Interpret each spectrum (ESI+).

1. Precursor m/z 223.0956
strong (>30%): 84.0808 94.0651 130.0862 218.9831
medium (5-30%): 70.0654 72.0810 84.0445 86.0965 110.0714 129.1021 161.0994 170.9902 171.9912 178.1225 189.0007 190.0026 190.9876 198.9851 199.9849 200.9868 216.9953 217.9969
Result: Fragments with one fitting formula: 130.0862 C6H12NO2+, 110.0714 C5H8N3+, 94.0651 C6H8N+, 86.0965 C5H12N+, 84.0808 C5H10N+, 84.0445 C4H6NO+, 72.0810 C4H10N+, 70.0654 C4H8N+. Commonly read as 86.0965 (leucine or isoleucine immonium), 84.0808 (lysine or pipecolate immonium), 70.0654 (proline immonium), though other structures fit. tR 0.3 min.

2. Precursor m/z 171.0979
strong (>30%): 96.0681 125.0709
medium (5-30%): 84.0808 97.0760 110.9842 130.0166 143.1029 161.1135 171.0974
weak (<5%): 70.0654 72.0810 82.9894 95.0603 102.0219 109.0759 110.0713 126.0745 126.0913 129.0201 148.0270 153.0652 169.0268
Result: Precursor loses CO to 143.1029. tR 0.3 min.

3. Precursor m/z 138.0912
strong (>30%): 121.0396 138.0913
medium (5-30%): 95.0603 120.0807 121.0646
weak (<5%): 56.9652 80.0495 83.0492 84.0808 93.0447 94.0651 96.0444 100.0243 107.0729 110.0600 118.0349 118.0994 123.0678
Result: Ion C8H12NO+, likely [M+H]+ of C8H11NO; structure open. tR 0.3 min.

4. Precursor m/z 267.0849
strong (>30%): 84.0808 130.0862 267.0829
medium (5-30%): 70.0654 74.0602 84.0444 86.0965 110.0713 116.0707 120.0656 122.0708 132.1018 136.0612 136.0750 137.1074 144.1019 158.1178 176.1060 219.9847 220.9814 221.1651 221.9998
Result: Fragments with one fitting formula: 132.1018 C6H14NO2+, 130.0862 C6H12NO2+, 122.0708 C6H8N3+, 120.0656 C4H10NO3+, 116.0707 C5H10NO2+, 110.0713 C5H8N3+, 86.0965 C5H12N+, 84.0808 C5H10N+, 84.0444 C4H6NO+, 74.0602 C3H8NO+, 70.0654 C4H8N+. Commonly read as 84.0808 (lysine or pipecolate immonium), 70.0654 (proline immonium), though other structures fit. tR 0.3 min.

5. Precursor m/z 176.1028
strong (>30%): 70.0654 [C4H8N+] 88.0393 [C3H6NO2+ (loss of C3H8N2O)] 113.0709 [C5H9N2O+ (loss of CH5NO2)] 130.0863 134.0447 159.0764 [C6H11N2O3+ (loss of NH3)]
medium (5-30%): 60.0561 72.0810 [C4H10N+] 74.0239 [C2H4NO2+] 84.0444 [C4H6NO+ (loss of C2H8N2O2)] 84.0809 [C5H10N+ (loss of CH4N2O3)] 87.0441 [C4H7O2+ (loss of C2H7N3O)] 98.0600 [C5H8NO+ (loss of CH6N2O2)] 112.0756 114.0550 [C5H8NO2+ (loss of CH6N2O)] 115.0866 [C5H11N2O+ (loss of CH3NO2)] 116.0342 [C4H6NO3+ (loss of C2H8N2)] 116.0706 [C5H10NO2+ (loss of CH4N2O)] 125.0025 130.0500 [C5H8NO3+ (loss of CH6N2)] 130.1226 158.0813
Result: [M+H]+ of C6H13N3O3; a weak lead is Citrulline, NC(=O)NCCCC(N)C(=O)O or something close to it. tR 0.3 min.
Chance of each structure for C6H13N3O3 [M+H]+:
  Citrulline, NC(=O)NCCCC(N)C(=O)O: 0.45
  other: 0.55

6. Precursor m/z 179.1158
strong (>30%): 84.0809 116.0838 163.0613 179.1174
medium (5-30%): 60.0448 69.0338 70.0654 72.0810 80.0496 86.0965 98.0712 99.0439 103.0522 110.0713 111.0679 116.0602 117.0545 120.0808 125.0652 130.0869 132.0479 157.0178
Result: Fragments with one fitting formula: 110.0713 C5H8N3+, 86.0965 C5H12N+, 84.0809 C5H10N+, 72.0810 C4H10N+, 70.0654 C4H8N+, 69.0338 C4H5O+, 60.0448 C2H6NO+. Commonly read as 84.0809 (lysine or pipecolate immonium), 70.0654 (proline immonium), though other structures fit. tR 0.3 min.

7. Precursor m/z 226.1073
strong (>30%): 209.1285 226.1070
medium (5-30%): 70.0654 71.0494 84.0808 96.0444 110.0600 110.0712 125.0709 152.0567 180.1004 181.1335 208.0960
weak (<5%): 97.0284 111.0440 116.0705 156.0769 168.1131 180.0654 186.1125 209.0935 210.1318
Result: Ion C11H16NO4+, likely [M+H]+ of C11H15NO4; structure open. tR 0.4 min.

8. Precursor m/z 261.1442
strong (>30%): 84.0809 [C5H10N+] 86.0965 [C5H12N+] 144.0567 [C10H8O+•]
medium (5-30%): 70.0654 [C4H8N+] 72.0810 [C4H10N+] 84.0446 [C4H6NO+] 85.0284 [C4H5O2+] 99.0439 [C5H7O2+] 110.0713 116.0705 [C5H10NO2+] 129.1021 [C6H13N2O+] 130.0499 [C5H8NO3+] 130.0862 [C6H12NO2+] 148.0603 [C5H10NO4+] 154.1225 [C9H16NO+] 201.0776 215.1393 [C10H19N2O3+ (loss of CH2O2)] 228.0976
weak (<5%): 111.0438 120.0807 [C8H10N+] 147.1127 [C6H15N2O2+] 202.0829
Result: Likely Leu-Glu, CC(C)CC(N)C(=O)NC(CCC(=O)O)C(=O)O or a close isomer (C11H20N2O5, [M+H]+). tR 0.4 min.
Chance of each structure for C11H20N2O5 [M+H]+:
  Leu-Glu, CC(C)CC(N)C(=O)NC(CCC(=O)O)C(=O)O: 0.18
  Isoleucylglutamate, CCC(C)C(N)C(=O)NC(CCC(=O)O)C(=O)O: 0.04
  other: 0.78

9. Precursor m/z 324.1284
strong (>30%): 69.0338 [C4H5O+] 99.0441 [C5H7O2+] 145.0495 [C6H9O4+]
medium (5-30%): 70.0654 81.0336 [C5H5O+] 83.0492 [C5H7O+] 84.0809 85.0284 [C4H5O2+] 86.0965 91.0390 [C3H7O3+] 97.0283 [C5H5O2+] 117.0546 [C5H9O3+] 127.0390 [C6H7O3+] 129.0546 [C6H9O3+] 193.0707 [C7H13O6+]
weak (<5%): 61.0288 110.0714 111.0440 130.0863 163.0600 211.0595 272.9910
Result: Ion C12H22NO9+, likely [M+NH4]+ of C12H18O9; structure open. tR 0.4 min.

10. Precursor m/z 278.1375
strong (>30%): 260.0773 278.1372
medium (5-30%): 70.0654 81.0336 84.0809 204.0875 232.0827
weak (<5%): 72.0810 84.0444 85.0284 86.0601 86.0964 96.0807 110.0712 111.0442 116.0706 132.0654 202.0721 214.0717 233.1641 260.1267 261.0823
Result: Best ion formula, uncertain: C15H20NO4+. This scan alone may not settle the call. tR 0.4 min.

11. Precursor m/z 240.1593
strong (>30%): 240.1594 [C13H22NO3+ (precursor)]
medium (5-30%): 58.0656 [C3H8N+] 70.0654 [C4H8N+] 71.0494 [C4H7O+] 72.0809 [C4H10N+] 84.0808 [C5H10N+] 86.0965 [C5H12N+] 111.0553 120.0807 [C8H10N+] 124.0757 [C7H10NO+] 128.1069 [C7H14NO+] 168.1127 185.1397 194.0810 222.0764 222.1109
weak (<5%): 176.0706 177.1019 180.0657 194.1161 195.1115 223.1071
Result: Best ion formula, uncertain: C13H22NO3+. tR 0.5 min.

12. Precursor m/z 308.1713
strong (>30%): 195.1128 [C10H15N2O2+] 308.1730 [C14H22N5O3+ (precursor)]
medium (5-30%): 70.0654 [C4H8N+] 84.0809 [C5H10N+] 86.0965 [C5H12N+] 98.0600 [C5H8NO+] 125.0709 [C6H9N2O+] 167.1180 [C9H15N2O+] 196.1164
weak (<5%): 71.0487 72.0803 81.0336 [C5H5O+] 84.0445 110.0714 111.0441 116.0705 129.1022 130.0862 [C6H12NO2+] 166.0977 [C8H12N3O+]
Result: Ion C14H22N5O3+, likely [M+H]+ of C14H21N5O3; structure open. tR 0.5 min.

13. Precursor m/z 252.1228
strong (>30%): 252.1222 [C13H18NO4+ (precursor)]
medium (5-30%): 70.0654 [C4H8N+] 72.0811 [C4H10N+] 80.0496 [C5H6N+] 84.0809 [C5H10N+] 86.0965 [C5H12N+] 107.0730 [C7H9N+•] 110.0713 129.1022 130.0864 [C6H12NO2+] 136.0757 [C8H10NO+] 165.0548 [C9H9O3+ (loss of C4H9NO)] 206.0630 206.1168 [C12H16NO2+ (loss of CH2O2)] 222.1127 [C12H16NO3+ (loss of CH2O)] 234.0752 234.1112 236.1279
weak (<5%): 81.0336 [C5H5O+] 116.0704 [C5H10NO2+] 120.0808 [C8H10N+] 206.0811 [C11H12NO3+ (loss of C2H6O)]
Result: Likely Tyr-C4:0, CCCC(=O)NC(Cc1ccc(O)cc1)C(=O)O or a close isomer (C13H17NO4, [M+H]+). tR 0.5 min.
Chance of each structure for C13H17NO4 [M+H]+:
  Tyr-C4:0, CCCC(=O)NC(Cc1ccc(O)cc1)C(=O)O: 0.25
  CC(C)C(=O)NC(Cc1ccc(O)cc1)C(=O)O: 0.04
  other: 0.71

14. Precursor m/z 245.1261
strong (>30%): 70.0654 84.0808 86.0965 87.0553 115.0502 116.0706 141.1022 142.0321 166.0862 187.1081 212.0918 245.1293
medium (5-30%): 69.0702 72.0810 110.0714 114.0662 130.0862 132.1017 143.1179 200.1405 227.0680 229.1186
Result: Fragments with one fitting formula: 143.1179 C7H15N2O+, 141.1022 C7H13N2O+, 130.0862 C6H12NO2+, 116.0706 C5H10NO2+, 115.0502 C4H7N2O2+, 114.0662 C4H8N3O+, 87.0553 C3H7N2O+, 86.0965 C5H12N+, 84.0808 C5H10N+, 72.0810 C4H10N+, 70.0654 C4H8N+, 69.0702 C5H9+. Commonly read as 86.0965 (leucine or isoleucine immonium), 84.0808 (lysine or pipecolate immonium), 70.0654 (proline immonium), though other structures fit. tR 0.5 min.

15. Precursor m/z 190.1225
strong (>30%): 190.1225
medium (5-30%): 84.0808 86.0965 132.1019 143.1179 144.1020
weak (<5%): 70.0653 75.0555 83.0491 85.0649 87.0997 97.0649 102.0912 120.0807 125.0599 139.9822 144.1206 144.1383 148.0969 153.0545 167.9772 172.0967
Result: Best ion formula, uncertain: C12H16NO+. tR 0.5 min.

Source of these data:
Species: Homo sapiens
Instrument: Q Exactive
Study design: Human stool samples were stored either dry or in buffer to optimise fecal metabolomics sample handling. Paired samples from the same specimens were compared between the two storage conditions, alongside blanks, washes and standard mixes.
Run details: treatment: stored dry (no buffer); method: C18 RP UHPLC positive, Q Exactive; material: stool
Study: Neurogerm Core buffer-stored samples.
Tags: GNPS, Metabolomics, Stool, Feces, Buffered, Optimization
